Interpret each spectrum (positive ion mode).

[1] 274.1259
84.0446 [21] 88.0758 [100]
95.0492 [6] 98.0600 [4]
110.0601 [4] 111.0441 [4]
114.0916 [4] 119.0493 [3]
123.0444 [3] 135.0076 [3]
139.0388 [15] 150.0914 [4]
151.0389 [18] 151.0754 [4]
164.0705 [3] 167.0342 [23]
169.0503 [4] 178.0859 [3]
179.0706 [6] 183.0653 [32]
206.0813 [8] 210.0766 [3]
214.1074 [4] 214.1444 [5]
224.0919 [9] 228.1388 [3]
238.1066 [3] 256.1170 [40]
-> Small ions: 95.0492 C6H7O+, 88.0758 C4H10NO+, 84.0446 C4H6NO+. Possible markers: 84.0446 (glutamate or glutamine fragment). No formula scored well. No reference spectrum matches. It comes off at 127 s.

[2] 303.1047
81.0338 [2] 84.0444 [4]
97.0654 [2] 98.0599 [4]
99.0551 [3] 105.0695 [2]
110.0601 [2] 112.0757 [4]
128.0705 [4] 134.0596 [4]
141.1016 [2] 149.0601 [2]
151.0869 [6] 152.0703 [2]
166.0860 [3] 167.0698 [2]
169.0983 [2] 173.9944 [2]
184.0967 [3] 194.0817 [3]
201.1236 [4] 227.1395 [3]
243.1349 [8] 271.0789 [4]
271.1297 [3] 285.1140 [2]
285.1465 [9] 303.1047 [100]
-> Ion formula probably C11H20NaO8+. This ion alone may not settle the call. It comes off at 56 s.

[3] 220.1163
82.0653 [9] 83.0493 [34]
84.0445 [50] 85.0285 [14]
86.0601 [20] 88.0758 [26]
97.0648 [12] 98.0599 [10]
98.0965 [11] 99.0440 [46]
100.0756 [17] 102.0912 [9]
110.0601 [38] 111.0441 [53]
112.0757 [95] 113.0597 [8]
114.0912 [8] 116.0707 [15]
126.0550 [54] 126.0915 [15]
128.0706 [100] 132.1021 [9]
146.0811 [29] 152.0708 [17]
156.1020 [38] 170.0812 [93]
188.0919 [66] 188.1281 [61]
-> Small ions: 156.1020 C8H14NO2+, 146.0811 C6H12NO3+, 132.1021 C6H14NO2+, 128.0706 C6H10NO2+, 126.0915 C7H12NO+, 116.0707 C5H10NO2+, 114.0912 C6H12NO+, 113.0597 C6H9O2+, 112.0757 C6H10NO+, 102.0912 C5H12NO+, 100.0756 C5H10NO+, 99.0440 C5H7O2+, 98.0965 C6H12N+, 98.0599 C5H8NO+, 97.0648 C6H9O+, 88.0758 C4H10NO+, 86.0601 C4H8NO+, 85.0285 C4H5O2+, 84.0445 C4H6NO+, 83.0493 C5H7O+, 82.0653 C5H8N+. Possible markers: 84.0445 (glutamate or glutamine fragment). No formula scored well. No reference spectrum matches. It comes off at 69 s.

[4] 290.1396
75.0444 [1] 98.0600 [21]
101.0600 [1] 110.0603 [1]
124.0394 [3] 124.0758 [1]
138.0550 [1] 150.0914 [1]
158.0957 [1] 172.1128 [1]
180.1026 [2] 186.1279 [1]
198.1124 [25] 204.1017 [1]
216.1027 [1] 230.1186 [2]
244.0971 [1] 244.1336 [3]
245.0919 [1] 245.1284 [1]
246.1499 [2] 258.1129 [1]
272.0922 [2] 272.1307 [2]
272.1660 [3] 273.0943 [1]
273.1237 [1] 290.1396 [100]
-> Mass differences fit CH2O2 to 244.1336. Small ions: 124.0394 C6H6NO2+, 98.0600 C5H8NO+. No formula scored well. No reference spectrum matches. It comes off at 145 s.

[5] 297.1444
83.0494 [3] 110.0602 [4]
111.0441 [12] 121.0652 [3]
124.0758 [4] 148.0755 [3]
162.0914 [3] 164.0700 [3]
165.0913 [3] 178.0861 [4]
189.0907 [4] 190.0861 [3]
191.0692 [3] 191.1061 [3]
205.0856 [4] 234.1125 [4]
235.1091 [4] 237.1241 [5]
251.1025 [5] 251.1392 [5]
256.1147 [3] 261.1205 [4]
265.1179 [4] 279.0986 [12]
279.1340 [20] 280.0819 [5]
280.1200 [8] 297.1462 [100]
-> Ion formula probably C14H21N2O5+. (p = 0.72). It comes off at 116 s.
Assigned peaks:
297.1462 = C14H21N2O5+ precursor
279.1340 = C14H19N2O4+ (H2O lost)
265.1179 = C13H17N2O4+ (CH4O lost)
251.1392 = C13H19N2O3+ (CH2O2 lost)
251.1025 = C12H15N2O4+ (C2H6O lost)
237.1241 = C12H17N2O3+ (C2H4O2 lost)
234.1125 = C13H16NO3+ (CH5NO2 lost)
205.0856 = C12H13O3+ (C2H8N2O2 lost)
191.1061 = C12H15O2+ (C2H6N2O3 lost)
191.0692 = C11H11O3+ (C3H10N2O2 lost)
190.0861 = C11H12NO2+ (C3H9NO3 lost)
189.0907 = C12H13O2+ (C2H8N2O3 lost)
178.0861 = C10H12NO2+ (C4H9NO3 lost)
165.0913 = C10H13O2+ (C4H8N2O3 lost)
164.0700 = C9H10NO2+ (C5H11NO3 lost)
162.0914 = C10H12NO+ (C4H9NO4 lost)
148.0755 = C9H10NO+ (C5H11NO4 lost)
124.0758 = C7H10NO+ (C7H11NO4 lost)
121.0652 = C8H9O+ (C6H12N2O4 lost)
111.0441 = C6H7O2+ (C8H14N2O3 lost)
110.0602 = C6H8NO+ (C8H13NO4 lost)
83.0494 = C5H7O+

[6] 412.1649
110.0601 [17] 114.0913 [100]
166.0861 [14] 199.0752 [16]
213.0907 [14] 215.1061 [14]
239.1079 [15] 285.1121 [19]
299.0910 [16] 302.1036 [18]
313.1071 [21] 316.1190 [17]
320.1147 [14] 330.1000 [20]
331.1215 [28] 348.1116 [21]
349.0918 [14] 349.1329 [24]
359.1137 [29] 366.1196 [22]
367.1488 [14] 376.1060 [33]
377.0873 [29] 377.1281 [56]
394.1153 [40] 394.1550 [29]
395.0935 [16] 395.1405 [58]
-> Ion formula probably C25H22N3O3+. It comes off at 144 s.

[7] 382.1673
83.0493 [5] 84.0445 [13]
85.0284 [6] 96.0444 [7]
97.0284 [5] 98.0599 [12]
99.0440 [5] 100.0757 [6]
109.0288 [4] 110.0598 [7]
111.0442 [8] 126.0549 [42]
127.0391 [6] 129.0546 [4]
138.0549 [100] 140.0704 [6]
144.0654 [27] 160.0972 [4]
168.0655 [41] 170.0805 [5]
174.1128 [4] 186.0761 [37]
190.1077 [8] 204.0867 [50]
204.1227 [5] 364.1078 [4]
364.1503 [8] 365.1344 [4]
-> Small ions: 168.0655 C8H10NO3+, 144.0654 C6H10NO3+, 140.0704 C7H10NO2+, 138.0549 C7H8NO2+, 127.0391 C6H7O3+, 126.0549 C6H8NO2+, 111.0442 C6H7O2+, 110.0598 C6H8NO+, 100.0757 C5H10NO+, 98.0599 C5H8NO+, 97.0284 C5H5O2+, 96.0444 C5H6NO+, 85.0284 C4H5O2+, 84.0445 C4H6NO+, 83.0493 C5H7O+. Formula candidates: C19H28NO5S+ 0.48. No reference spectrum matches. It comes off at 66 s.

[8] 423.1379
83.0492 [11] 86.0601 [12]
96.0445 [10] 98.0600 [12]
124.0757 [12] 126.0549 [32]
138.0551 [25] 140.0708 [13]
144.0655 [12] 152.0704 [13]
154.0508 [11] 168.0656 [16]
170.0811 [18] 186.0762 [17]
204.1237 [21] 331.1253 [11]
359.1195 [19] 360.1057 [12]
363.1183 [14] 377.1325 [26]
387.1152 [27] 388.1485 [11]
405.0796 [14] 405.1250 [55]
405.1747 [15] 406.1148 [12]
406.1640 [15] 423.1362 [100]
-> Mass differences fit CH2O2 to 377.1325. Small ions: 170.0811 C8H12NO3+, 168.0656 C8H10NO3+, 152.0704 C8H10NO2+, 144.0655 C6H10NO3+, 140.0708 C7H10NO2+, 138.0551 C7H8NO2+, 126.0549 C6H8NO2+, 124.0757 C7H10NO+, 98.0600 C5H8NO+, 96.0445 C5H6NO+, 86.0601 C4H8NO+, 83.0492 C5H7O+. No formula scored well. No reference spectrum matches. It comes off at 128 s.

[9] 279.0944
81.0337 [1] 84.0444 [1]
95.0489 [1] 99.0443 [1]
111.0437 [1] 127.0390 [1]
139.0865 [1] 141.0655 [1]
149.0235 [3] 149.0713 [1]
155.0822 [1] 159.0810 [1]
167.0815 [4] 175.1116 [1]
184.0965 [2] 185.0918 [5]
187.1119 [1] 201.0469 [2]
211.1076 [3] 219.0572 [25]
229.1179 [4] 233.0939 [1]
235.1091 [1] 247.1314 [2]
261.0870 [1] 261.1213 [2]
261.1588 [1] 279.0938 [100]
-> Ion formula probably C18H16OP+. A better scan would help confirm this. It comes off at 61 s.

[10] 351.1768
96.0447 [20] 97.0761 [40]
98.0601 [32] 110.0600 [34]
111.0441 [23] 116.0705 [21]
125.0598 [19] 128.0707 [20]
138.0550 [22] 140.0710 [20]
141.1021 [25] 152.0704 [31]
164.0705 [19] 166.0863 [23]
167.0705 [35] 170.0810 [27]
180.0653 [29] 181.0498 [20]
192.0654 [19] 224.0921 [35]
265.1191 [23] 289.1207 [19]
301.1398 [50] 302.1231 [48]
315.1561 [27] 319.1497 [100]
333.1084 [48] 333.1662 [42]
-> C14H27N2O8+; most likely C14H26N2O8 as [M+H]+. No structure assigned. A better scan would help confirm this. (p = 0.78). It comes off at 60 s.
Assigned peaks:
333.1662 = C14H25N2O7+ (H2O lost)
319.1497 = C13H23N2O7+ (CH4O lost)
315.1561 = C14H23N2O6+ (2 H2O lost)
302.1231 = C13H20NO7+ (CH7NO lost)
301.1398 = C13H21N2O6+ (CH6O2 lost)
265.1191 = C13H17N2O4+ (CH10O4 lost)
224.0921 = C11H14NO4+ (C3H13NO4 lost)
192.0654 = C10H10NO3+ (C4H17NO5 lost)
181.0498 = C9H9O4+ (C5H18N2O4 lost)
180.0653 = C9H10NO3+ (C5H17NO5 lost)
170.0810 = C8H12NO3+ (C6H15NO5 lost)
167.0705 = C9H11O3+ (C5H16N2O5 lost)
166.0863 = C9H12NO2+ (C5H15NO6 lost)
164.0705 = C9H10NO2+ (C5H17NO6 lost)
152.0704 = C8H10NO2+ (C6H17NO6 lost)
141.1021 = C7H13N2O+
140.0710 = C7H10NO2+
138.0550 = C7H8NO2+
128.0707 = C6H10NO2+
125.0598 = C7H9O2+
116.0705 = C5H10NO2+
111.0441 = C6H7O2+
110.0600 = C6H8NO+
98.0601 = C5H8NO+
97.0761 = C5H9N2+
96.0447 = C5H6NO+

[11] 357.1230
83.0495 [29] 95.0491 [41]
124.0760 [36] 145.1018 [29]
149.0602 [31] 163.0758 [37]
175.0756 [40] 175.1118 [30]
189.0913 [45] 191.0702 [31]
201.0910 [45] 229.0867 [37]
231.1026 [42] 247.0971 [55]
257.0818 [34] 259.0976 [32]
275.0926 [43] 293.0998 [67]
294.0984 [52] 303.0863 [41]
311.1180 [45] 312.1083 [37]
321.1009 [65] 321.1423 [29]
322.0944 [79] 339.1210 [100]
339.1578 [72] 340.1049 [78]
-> Mass differences fit 2 H2O to 321.1009, CH2O2 to 311.1180. Small ions: 124.0760 C7H10NO+, 95.0491 C6H7O+, 83.0495 C5H7O+. No formula scored well. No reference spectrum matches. It comes off at 135 s.

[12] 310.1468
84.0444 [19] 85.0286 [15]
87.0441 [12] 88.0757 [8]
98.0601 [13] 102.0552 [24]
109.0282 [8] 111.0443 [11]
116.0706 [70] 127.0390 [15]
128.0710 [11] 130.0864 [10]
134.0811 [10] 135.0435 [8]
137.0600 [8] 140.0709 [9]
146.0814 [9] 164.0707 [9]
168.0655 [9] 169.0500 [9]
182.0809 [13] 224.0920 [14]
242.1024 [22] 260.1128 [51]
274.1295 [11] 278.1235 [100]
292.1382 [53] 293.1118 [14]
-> Small ions: 168.0655 C8H10NO3+, 146.0814 C6H12NO3+, 140.0709 C7H10NO2+, 137.0600 C8H9O2+, 134.0811 C5H12NO3+, 130.0864 C6H12NO2+, 128.0710 C6H10NO2+, 127.0390 C6H7O3+, 116.0706 C5H10NO2+, 111.0443 C6H7O2+, 109.0282 C6H5O2+, 102.0552 C4H8NO2+, 98.0601 C5H8NO+, 88.0757 C4H10NO+, 87.0441 C4H7O2+, 85.0286 C4H5O2+, 84.0444 C4H6NO+. Possible markers: 84.0444 (glutamate or glutamine fragment). No formula scored well. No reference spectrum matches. It comes off at 59 s.

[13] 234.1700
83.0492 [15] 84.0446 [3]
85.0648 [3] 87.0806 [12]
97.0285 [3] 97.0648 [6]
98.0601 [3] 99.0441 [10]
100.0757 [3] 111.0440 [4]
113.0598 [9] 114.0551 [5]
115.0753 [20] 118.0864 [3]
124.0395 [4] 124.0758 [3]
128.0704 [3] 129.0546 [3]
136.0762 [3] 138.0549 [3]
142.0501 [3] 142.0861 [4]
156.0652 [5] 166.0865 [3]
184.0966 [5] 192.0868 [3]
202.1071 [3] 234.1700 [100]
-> Ion formula probably C11H24NO4+. (p = 0.75). It comes off at 59 s.
Assigned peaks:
234.1700 = C11H24NO4+ precursor
136.0762 = C8H10NO+ (C3H14O3 lost)
128.0704 = C6H10NO2+ (C5H14O2 lost)
124.0758 = C7H10NO+ (C4H14O3 lost)
118.0864 = C5H12NO2+ (C6H12O2 lost)
115.0753 = C6H11O2+ (C5H13NO2 lost)
114.0551 = C5H8NO2+ (C6H16O2 lost)
113.0598 = C6H9O2+ (C5H15NO2 lost)
111.0440 = C6H7O2+ (C5H17NO2 lost)
100.0757 = C5H10NO+ (C6H14O3 lost)
99.0441 = C5H7O2+ (C6H17NO2 lost)
98.0601 = C5H8NO+ (C6H16O3 lost)
97.0648 = C6H9O+ (C5H15NO3 lost)
97.0285 = C5H5O2+ (C6H19NO2 lost)
87.0806 = C5H11O+ (C6H13NO3 lost)
85.0648 = C5H9O+ (C6H15NO3 lost)
84.0446 = C4H6NO+ (C7H18O3 lost)
83.0492 = C5H7O+ (C6H17NO3 lost)

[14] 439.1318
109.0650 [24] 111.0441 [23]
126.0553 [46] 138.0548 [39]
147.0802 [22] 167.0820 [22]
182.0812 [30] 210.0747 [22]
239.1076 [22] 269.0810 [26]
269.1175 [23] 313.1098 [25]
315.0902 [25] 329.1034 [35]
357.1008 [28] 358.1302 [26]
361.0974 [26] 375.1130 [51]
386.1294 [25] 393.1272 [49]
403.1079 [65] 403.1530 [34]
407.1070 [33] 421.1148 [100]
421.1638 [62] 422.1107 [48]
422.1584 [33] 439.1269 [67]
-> Ion formula probably C23H23N2O5S+. (p = 0.57). It comes off at 127 s.
Assigned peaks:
439.1269 = C23H23N2O5S+ precursor
407.1070 = C22H19N2O4S+ (CH4O lost)
393.1272 = C22H21N2O3S+ (CH2O2 lost)
386.1294 = C20H22N2O4S+•
375.1130 = C19H21NO5S+•
361.0974 = C18H19NO5S+•
358.1302 = C22H18N2O3+•
329.1034 = C21H15NO3+•
269.1175 = C17H17O3+ (C6H6N2O2S lost)
269.0810 = C16H13O4+ (C7H10N2OS lost)
239.1076 = C16H15O2+
182.0812 = C9H12NO3+
167.0820 = C8H11N2O2+
147.0802 = C10H11O+
138.0548 = C7H8NO2+
126.0553 = C6H8NO2+
111.0441 = C6H7O2+
109.0650 = C7H9O+

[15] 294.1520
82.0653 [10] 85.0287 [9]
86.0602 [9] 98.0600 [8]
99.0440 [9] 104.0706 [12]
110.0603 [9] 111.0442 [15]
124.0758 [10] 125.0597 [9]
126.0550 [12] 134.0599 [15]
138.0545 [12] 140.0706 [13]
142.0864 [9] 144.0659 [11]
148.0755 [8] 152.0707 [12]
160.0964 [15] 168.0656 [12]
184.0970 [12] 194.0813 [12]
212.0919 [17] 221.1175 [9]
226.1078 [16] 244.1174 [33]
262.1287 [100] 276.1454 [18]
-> Small ions: 152.0707 C8H10NO2+, 142.0864 C7H12NO2+, 140.0706 C7H10NO2+, 138.0545 C7H8NO2+, 126.0550 C6H8NO2+, 125.0597 C7H9O2+, 124.0758 C7H10NO+, 111.0442 C6H7O2+, 110.0603 C6H8NO+, 104.0706 C4H10NO2+, 99.0440 C5H7O2+, 98.0600 C5H8NO+, 86.0602 C4H8NO+, 85.0287 C4H5O2+, 82.0653 C5H8N+. No formula scored well. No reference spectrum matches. It comes off at 64 s.

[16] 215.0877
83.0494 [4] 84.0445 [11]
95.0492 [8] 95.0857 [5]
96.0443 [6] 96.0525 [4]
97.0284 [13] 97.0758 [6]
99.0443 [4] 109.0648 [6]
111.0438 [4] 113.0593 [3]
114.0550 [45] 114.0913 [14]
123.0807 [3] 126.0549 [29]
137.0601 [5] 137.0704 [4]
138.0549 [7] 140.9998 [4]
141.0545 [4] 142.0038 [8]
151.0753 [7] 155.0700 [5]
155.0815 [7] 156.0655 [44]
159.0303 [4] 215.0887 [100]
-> No formula scored well. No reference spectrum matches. It comes off at 63 s.

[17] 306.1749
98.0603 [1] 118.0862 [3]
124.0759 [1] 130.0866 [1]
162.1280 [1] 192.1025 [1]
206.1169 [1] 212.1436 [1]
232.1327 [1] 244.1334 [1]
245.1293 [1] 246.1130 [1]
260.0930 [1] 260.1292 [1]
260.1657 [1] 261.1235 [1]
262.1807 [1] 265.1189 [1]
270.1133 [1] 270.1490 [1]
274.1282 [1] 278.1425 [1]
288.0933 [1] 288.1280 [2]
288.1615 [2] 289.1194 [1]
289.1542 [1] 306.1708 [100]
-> Small ions: 162.1280 C11H16N+, 130.0866 C6H12NO2+, 118.0862 C5H12NO2+, 98.0603 C5H8NO+. No formula scored well. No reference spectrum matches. It comes off at 134 s.

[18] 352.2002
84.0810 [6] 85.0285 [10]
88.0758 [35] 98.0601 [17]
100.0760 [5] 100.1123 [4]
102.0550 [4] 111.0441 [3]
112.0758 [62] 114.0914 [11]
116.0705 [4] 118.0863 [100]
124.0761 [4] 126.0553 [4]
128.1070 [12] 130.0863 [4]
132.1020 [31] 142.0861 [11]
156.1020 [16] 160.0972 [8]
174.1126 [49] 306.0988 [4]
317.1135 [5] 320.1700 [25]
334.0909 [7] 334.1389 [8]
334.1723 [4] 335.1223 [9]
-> Small ions: 174.1126 C8H16NO3+, 160.0972 C7H14NO3+, 156.1020 C8H14NO2+, 142.0861 C7H12NO2+, 132.1020 C6H14NO2+, 128.1070 C7H14NO+, 118.0863 C5H12NO2+, 114.0914 C6H12NO+, 112.0758 C6H10NO+, 100.0760 C5H10NO+, 98.0601 C5H8NO+, 88.0758 C4H10NO+, 85.0285 C4H5O2+, 84.0810 C5H10N+. No formula scored well. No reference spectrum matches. It comes off at 119 s.

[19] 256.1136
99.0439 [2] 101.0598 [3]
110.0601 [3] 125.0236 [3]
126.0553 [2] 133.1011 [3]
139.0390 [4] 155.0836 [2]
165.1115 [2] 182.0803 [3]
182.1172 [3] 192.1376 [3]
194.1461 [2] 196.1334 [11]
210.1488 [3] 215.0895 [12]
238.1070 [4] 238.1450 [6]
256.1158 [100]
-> Small ions: 126.0553 C6H8NO2+, 101.0598 C5H9O2+, 99.0439 C5H7O2+. No formula scored well. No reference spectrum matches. It comes off at 110 s.

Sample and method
Source given for the study: environmental samples
MS platform: Q Exactive
Method: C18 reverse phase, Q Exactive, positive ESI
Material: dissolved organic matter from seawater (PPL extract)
Extract: solid phase extraction (PPL), methanol
Title: Lab ETNP 2017 and 2018
Keywords: DOM, marine metabolomes
